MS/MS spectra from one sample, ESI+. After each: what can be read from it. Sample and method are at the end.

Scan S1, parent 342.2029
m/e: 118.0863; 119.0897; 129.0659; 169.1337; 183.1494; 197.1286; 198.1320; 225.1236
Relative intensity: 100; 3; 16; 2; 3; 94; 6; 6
assignment: C5H12NO2+; -; C5H9N2O2+; -; -; C10H17N2O2+; -; C11H17N2O3+
Assignment: Ion formula probably C16H28N3O5+. Confidence 0.85. Retention 2.6 min.

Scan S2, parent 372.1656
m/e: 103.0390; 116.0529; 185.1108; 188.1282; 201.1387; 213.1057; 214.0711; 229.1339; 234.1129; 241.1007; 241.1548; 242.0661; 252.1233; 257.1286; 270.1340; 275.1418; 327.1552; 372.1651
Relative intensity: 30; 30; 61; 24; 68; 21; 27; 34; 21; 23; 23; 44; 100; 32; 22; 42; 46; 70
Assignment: The ion is C17H26NO8+. A better scan would help confirm this. Retention 2.6 min.

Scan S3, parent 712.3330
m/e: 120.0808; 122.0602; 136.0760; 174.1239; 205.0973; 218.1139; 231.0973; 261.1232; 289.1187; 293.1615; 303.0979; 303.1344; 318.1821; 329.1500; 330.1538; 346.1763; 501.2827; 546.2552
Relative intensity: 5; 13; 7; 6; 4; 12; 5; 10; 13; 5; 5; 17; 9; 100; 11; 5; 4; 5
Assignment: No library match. No formula scored well. Small ions: 174.1239 C7H16N3O2+, 136.0760 C8H10NO+, 122.0602 C7H8NO+, 120.0808 C8H10N+. Retention 2.6 min.

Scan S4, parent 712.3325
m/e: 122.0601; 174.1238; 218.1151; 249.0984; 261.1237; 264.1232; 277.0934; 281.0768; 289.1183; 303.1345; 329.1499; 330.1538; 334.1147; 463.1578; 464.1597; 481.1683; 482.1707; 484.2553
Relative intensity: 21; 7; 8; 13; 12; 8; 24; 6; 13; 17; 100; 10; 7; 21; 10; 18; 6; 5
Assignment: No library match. No formula scored well. Small ions: 174.1238 C7H16N3O2+, 122.0601 C7H8NO+. Retention 2.7 min.

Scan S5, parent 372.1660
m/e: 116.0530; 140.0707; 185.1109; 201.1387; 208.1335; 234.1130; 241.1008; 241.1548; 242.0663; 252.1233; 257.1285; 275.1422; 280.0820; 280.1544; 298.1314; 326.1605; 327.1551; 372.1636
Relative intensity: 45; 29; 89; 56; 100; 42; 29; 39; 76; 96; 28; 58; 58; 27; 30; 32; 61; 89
assignment: -; C7H10NO2+; -; -; C12H18NO2+; C13H16NO3+; -; -; C10H12NO6+; C13H18NO4+; -; -; -; C15H22NO4+ (C2H4O4 lost); -; C16H24NO6+ (CH2O2 lost); -; C17H26NO8+ (precursor)
Assignment: Likely formula C17H25NO8 ([M+H]+, ion C17H26NO8+). A better scan would help confirm this. Confidence 0.89. Retention 2.7 min.

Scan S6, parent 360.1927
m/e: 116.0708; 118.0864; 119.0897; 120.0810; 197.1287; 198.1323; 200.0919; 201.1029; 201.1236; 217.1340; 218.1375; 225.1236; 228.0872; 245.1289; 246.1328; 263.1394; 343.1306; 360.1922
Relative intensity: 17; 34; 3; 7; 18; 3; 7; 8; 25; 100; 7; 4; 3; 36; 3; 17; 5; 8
assignment: C5H10NO2+; C5H12NO2+; -; C8H10N+; C10H17N2O2+; -; C9H14NO4+; C12H13N2O+; C9H17N2O3+; C13H17N2O+; -; -; -; C14H17N2O2+; -; C14H19N2O3+ (C5H7NO lost); -; C19H26N3O4+ (precursor)
Assignment: Tentatively Pro-Phe-Pro, O=C(NC(Cc1ccccc1)C(=O)N1CCCC1C(=O)O)C1CCCN1 or a related isomer (C19H25N3O4, [M+H]+). Class: Polypeptides. Confidence 0.51. Retention 2.7 min.
Possible structures for C19H25N3O4 [M+H]+ (probability): Pro-Phe-Pro, O=C(NC(Cc1ccccc1)C(=O)N1CCCC1C(=O)O)C1CCCN1: 0.28; Phe-Pro-Pro, NC(Cc1ccccc1)C(=O)N1CCCC1C(=O)N1CCCC1C(=O)O: 0.22; none of these: 0.50

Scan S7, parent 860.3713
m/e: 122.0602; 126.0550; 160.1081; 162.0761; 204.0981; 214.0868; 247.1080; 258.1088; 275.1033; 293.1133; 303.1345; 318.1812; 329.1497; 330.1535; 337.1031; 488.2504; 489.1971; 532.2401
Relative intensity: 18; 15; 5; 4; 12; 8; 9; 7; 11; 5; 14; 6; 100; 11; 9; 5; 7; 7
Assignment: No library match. No formula scored well. Small ions: 126.0550 C6H8NO2+, 122.0602 C7H8NO+. Retention 2.6 min.

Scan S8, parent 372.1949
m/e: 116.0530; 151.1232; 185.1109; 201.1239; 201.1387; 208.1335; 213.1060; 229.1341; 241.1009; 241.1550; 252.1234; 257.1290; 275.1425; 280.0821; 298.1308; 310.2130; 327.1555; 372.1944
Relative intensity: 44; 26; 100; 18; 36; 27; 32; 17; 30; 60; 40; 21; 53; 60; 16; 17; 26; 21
assignment: C5H10NS+; C9H15N2+; C9H17N2S+; C9H17N2O3+; C13H17N2+; C12H18NO2+; C10H17N2OS+; C14H17N2O+; C11H17N2O2S+; C12H21N2O3+; C13H18NO4+; C15H17N2O2+; C12H23N2O3S+ (C5H7NO lost); -; -; C16H28N3O3+ (CH2OS lost); -; C17H30N3O4S+ (precursor)
Assignment: Likely formula C17H29N3O4S ([M+H]+, ion C17H30N3O4S+). A better scan would help confirm this. Confidence 0.74. Retention 2.7 min.

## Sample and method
Source: Tumebacillus sp. BK434
Instrument: Q Exactive
Sample metadata: material: culture supernatant; medium: R2A; strain: Tumebacillus sp. BK434; method: C18 reverse phase, positive mode, Q Exactive; extract: methanol-water (1:1)
Data set: Populus trees 153 microbial isolates
MassIVE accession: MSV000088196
